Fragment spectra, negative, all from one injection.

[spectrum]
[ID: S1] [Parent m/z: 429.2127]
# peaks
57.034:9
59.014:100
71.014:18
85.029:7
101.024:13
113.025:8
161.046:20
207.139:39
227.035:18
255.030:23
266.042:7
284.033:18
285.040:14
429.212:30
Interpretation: Likely formula C21H34O9 ([M-H]-, ion C21H33O9-). Confidence 0.79. Collision energy 27.5.
Fragment ions: 57.034 C3H5O-; 59.014 C2H3O2-; 71.014 C3H3O2-; 85.029 C4H5O2-; 101.024 C4H5O3-; 113.025 C5H5O3-; 161.046 C6H9O5-; 207.139 C13H19O2-; 227.035 C13H7O4-; 429.212 C21H33O9- precursor

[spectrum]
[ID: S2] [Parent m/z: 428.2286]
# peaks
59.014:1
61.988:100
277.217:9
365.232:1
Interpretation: Best ion formula, uncertain: C21H34NO8-. Confidence 0.80. Collision energy 27.5.
Fragment ions: 277.217 C18H29O2-

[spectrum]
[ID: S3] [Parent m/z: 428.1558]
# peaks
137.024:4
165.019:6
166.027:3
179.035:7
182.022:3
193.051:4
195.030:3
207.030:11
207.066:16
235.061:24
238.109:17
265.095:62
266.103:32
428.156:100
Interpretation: Best ion formula, uncertain: C19H26NO10-. Confidence 0.61. Collision energy 27.5.
Fragment ions: 137.024 C7H5O3-; 165.019 C8H5O4-; 179.035 C9H7O4-; 193.051 C10H9O4-; 195.030 C9H7O5-; 207.030 C10H7O5-; 207.066 C11H11O4-; 235.061 C12H11O5-; 238.109 C12H16NO4-; 265.095 C13H15NO5-•; 266.103 C13H16NO5-; 428.156 C19H26NO10- precursor

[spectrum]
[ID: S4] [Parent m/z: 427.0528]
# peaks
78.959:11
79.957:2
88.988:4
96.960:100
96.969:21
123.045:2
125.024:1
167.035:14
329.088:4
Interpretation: Likely formula C14H20O13S ([M-H]-, ion C14H19O13S-). Confidence 0.83. Collision energy 27.5.
Fragment ions: 88.988 C2HO4-; 96.960 HO4S-; 167.035 C8H7O4-; 329.088 C14H17O9- (loss of H2O4S)

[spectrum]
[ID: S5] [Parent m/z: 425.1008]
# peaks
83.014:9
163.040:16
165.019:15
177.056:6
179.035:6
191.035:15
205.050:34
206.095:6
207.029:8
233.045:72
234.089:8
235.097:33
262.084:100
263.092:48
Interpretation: By mass alone: 83.014 C4H3O2-. Formula: undetermined. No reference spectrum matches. Collision energy 27.5.

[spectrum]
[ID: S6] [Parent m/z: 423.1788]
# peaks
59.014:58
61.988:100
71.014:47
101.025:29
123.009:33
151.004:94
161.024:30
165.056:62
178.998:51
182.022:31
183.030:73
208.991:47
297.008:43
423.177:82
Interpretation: By mass alone: 101.025 C4H5O3-, 71.014 C3H3O2-, 59.014 C2H3O2-. Formula: undetermined. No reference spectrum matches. Collision energy 27.5.

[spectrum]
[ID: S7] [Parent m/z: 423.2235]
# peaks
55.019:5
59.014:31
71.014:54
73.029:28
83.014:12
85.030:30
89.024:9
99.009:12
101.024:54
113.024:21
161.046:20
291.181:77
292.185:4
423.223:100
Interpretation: [M-H]- of C19H36O10; a weak lead is CCCCCCCCOC1OC(COC2OCC(O)C(O)C2O)C(O)C(O)C1O or something close to it. Confidence 0.70. Collision energy 27.5.
Fragment ions: 55.019 C3H3O-; 59.014 C2H3O2-; 71.014 C3H3O2-; 73.029 C3H5O2-; 83.014 C4H3O2-; 85.030 C4H5O2-; 89.024 C3H5O3-; 99.009 C4H3O3-; 101.024 C4H5O3-; 113.024 C5H5O3-; 161.046 C6H9O5-; 291.181 C14H27O6-; 423.223 C19H35O10- precursor

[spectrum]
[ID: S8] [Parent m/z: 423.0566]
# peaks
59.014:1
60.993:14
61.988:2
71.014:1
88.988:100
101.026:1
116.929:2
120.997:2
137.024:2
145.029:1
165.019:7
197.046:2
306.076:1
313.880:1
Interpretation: Candidate ion formulas, none certain: C18H15O12-, score 0.71; C12H16N4O11P-, score 0.28. The first would be C18H16O12 as [M-H]-. Under C18H15O12-: fragment formulas: 165.019 C8H5O4-, 88.988 C2HO4-, 60.993 CHO3-. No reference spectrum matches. Collision energy 27.5.

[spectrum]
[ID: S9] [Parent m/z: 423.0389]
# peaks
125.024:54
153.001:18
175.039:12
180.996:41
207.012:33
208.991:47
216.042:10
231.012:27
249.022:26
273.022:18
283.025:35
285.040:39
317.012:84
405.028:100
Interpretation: Precursor loses H2O to 405.028. Candidate ion formulas, none certain: C18H15O10S-, score 0.56; C12H16N4O9PS-, score 0.09. The first would be C18H16O10S as [M-H]-. Under C18H15O10S-: fragments: 405.028 C18H13O9S-, 317.012 C15H9O6S-, 285.040 C15H9O6-, 273.022 C14H9O4S-, 249.022 C12H9O4S-, 231.012 C12H7O3S-, 208.991 C9H5O4S-, 207.012 C10H7O3S-, 180.996 C8H5O3S-, 153.001 C7H5O2S-, 125.024 C6H5O3-. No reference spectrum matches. Collision energy 27.5.

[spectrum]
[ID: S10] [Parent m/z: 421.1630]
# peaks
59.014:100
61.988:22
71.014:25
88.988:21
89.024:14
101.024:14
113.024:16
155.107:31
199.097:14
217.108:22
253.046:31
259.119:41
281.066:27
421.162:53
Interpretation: By mass alone: 113.024 C5H5O3-, 101.024 C4H5O3-, 89.024 C3H5O3-, 71.014 C3H3O2-, 59.014 C2H3O2-. Candidate ion formulas, none certain: C20H25N2O8-, score 0.11. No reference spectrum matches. Collision energy 27.5.

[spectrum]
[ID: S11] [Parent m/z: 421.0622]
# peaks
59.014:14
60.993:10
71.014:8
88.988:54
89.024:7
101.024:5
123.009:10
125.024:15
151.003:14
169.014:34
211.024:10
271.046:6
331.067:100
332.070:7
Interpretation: By mass alone: 125.024 C6H5O3-, 89.024 C3H5O3-, 71.014 C3H3O2-, 59.014 C2H3O2-. Formula: undetermined. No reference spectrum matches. Collision energy 27.5.

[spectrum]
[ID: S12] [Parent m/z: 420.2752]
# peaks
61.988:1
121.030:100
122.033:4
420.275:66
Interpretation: Best ion formula, uncertain: C24H38NO5-. Confidence 0.78. Collision energy 27.5.
Fragment ions: 121.030 C7H5O2-; 420.275 C24H38NO5- precursor

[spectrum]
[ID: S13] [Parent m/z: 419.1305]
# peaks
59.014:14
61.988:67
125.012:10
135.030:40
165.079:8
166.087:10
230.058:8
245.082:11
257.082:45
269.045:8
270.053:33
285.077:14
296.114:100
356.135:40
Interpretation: By mass alone: 59.014 C2H3O2-. Formula: undetermined. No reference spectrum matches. Collision energy 27.5.

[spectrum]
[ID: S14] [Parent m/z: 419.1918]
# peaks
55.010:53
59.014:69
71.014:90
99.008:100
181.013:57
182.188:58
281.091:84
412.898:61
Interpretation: Best ion formula, uncertain: C19H31O10-. Collision energy 27.5.

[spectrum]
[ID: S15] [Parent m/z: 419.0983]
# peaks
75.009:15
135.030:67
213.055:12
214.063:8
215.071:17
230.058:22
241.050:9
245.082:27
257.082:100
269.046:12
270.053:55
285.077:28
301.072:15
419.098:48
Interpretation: Likely formula C20H20O10 ([M-H]-, ion C20H19O10-). Confidence 0.84. Collision energy 27.5.
Fragment ions: 75.009 C2H3O3-; 135.030 C4H7O5-; 213.055 C13H9O3-; 215.071 C13H11O3-; 230.058 C13H10O4-•; 245.082 C14H13O4-; 257.082 C15H13O4-; 269.046 C15H9O5-; 270.053 C15H10O5-•; 285.077 C16H13O5-; 301.072 C16H13O6-; 419.098 C20H19O10- precursor

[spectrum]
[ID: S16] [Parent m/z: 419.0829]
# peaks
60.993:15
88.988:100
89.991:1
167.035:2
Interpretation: Best ion formula, uncertain: C16H19O13-. Confidence 0.58. Collision energy 27.5.
Fragment ions: 60.993 CHO3-; 88.988 C2HO4-

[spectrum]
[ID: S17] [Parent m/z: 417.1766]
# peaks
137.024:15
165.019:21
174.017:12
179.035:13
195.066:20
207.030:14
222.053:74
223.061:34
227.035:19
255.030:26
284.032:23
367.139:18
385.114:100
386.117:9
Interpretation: Formula: undetermined. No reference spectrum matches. Collision energy 27.5.

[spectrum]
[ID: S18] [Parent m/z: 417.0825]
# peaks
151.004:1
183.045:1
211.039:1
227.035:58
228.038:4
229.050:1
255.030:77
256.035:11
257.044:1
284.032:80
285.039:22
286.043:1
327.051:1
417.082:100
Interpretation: Likely Juglanin, O=c1c(OC2OC(CO)C(O)C2O)c(-c2ccc(O)cc2)oc2cc(O)cc(O)c12 or a close isomer (C20H18O10, [M-H]-). Class: Flavonoids. Confidence 0.85. Collision energy 27.5.
Structure candidates for C20H18O10 [M-H]-, most likely first: Juglanin, O=c1c(OC2OC(CO)C(O)C2O)c(-c2ccc(O)cc2)oc2cc(O)cc(O)c12: 0.20; Kaempferol-3-O-arabinoside, O=c1c(OC2OCC(O)C(O)C2O)c(-c2ccc(O)cc2)oc2cc(O)cc(O)c12: 0.14; not listed: 0.66
Fragment ions: 227.035 C13H7O4-; 284.032 C15H8O6-•; 417.082 C20H17O10- precursor

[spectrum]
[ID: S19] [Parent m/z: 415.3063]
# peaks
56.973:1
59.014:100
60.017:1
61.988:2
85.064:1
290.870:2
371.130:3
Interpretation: By mass alone: 59.014 C2H3O2-. Candidate ion formulas, none certain: C23H43O6-, score 0.68. The first would be C23H44O6 as [M-H]-. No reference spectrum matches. Collision energy 27.5.

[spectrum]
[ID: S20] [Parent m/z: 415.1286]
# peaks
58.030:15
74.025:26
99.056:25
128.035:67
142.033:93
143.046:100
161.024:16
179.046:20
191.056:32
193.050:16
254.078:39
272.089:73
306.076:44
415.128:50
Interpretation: By mass alone: 143.046 C5H7N2O3-, 128.035 C5H6NO3-, 99.056 C4H7N2O-, 74.025 C2H4NO2-, 58.030 C2H4NO-. Formula: undetermined. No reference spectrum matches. Collision energy 27.5.

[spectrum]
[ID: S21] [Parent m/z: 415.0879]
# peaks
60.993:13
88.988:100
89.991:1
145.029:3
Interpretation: Best ion formula, uncertain: C17H19O12-. Confidence 0.51. Collision energy 27.5.
Fragment ions: 60.993 CHO3-; 88.988 C2HO4-

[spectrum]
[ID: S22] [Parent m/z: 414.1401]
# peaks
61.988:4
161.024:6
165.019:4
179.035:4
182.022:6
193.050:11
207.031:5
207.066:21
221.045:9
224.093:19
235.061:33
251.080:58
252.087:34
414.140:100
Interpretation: Precursor loses C6H10O5 to 252.087. Candidate ion formulas, none certain: C18H24NO10-, score 0.90. The first would be C18H25NO10 as [M-H]-. Under C18H24NO10-: assigned ions: 252.087 C12H14NO5-, 235.061 C12H11O5-, 224.093 C11H14NO4-, 221.045 C11H9O5-, 207.066 C11H11O4-, 207.031 C10H7O5-, 193.050 C10H9O4-, 179.035 C9H7O4-, 165.019 C8H5O4-, 161.024 C9H5O3-. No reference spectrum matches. Collision energy 27.5.

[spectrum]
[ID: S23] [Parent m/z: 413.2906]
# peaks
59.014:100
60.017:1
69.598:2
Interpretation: Composition C23H41O6-; not identified further. Confidence 0.98. Collision energy 27.5.
Fragment ions: 59.014 C2H3O2-

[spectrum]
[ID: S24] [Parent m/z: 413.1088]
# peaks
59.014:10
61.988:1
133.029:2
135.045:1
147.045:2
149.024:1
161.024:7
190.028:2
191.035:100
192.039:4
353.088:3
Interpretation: Likely Scopolin, COc1cc2ccc(=O)oc2cc1OC1OC(CO)C(O)C(O)C1O or a close isomer (C16H18O9, [M+CH3COO]-). Class: Coumarins and derivatives. Confidence 0.81. Collision energy 27.5.
Structure candidates for C16H18O9 [M+CH3COO]-, most likely first: Scopolin, COc1cc2ccc(=O)oc2cc1OC1OC(CO)C(O)C(O)C1O: 0.33; Magnolioside, COc1cc2oc(=O)ccc2cc1OC1OC(CO)C(O)C(O)C1O: 0.07; not listed: 0.60
Fragment ions: 59.014 C2H3O2-; 161.024 C9H5O3-; 191.035 C10H7O4-

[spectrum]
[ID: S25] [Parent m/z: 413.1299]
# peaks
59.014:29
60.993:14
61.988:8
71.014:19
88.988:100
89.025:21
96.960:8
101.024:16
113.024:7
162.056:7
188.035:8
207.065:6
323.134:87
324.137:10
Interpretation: Precursor loses C12H20O10 to 89.025. By mass alone: 113.024 C5H5O3-, 101.024 C4H5O3-, 89.025 C3H5O3-, 71.014 C3H3O2-, 59.014 C2H3O2-. Candidate ion formulas, none certain: C20H21N4O4S-, score 0.12. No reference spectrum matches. Collision energy 27.5.

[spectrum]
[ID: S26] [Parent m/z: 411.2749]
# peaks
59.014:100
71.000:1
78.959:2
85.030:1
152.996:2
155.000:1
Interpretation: By mass alone: 59.014 C2H3O2-. Candidate ion formulas, none certain: C23H39O6-, score 0.72. The first would be C23H40O6 as [M-H]-. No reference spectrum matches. Collision energy 27.5.

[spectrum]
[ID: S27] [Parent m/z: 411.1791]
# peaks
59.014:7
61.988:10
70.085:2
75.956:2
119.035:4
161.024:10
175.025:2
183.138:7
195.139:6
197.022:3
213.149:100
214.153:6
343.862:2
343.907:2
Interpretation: By mass alone: 59.014 C2H3O2-. Formula: undetermined. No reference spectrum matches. Collision energy 27.5.

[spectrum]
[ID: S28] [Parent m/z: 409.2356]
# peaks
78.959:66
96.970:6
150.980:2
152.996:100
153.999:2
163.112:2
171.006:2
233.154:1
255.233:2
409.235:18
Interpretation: Likely the lipid LPA 16:0 (C19H39O7P, [M-H]-). Confidence 0.84. Collision energy 27.5.
Fragment ions: 78.959 O3P-; 96.970 H2O4P-; 152.996 C3H6O5P-; 409.235 C19H38O7P- precursor

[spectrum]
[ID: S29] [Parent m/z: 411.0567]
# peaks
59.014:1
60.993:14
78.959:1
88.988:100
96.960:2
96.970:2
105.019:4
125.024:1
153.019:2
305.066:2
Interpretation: Candidate ion formulas, none certain: C11H16N4O11P-, score 0.36. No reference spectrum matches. Collision energy 27.5.

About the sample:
Species named by the depositors: Pleuropterus multiflorus
Acquired on: Q Exactive
Data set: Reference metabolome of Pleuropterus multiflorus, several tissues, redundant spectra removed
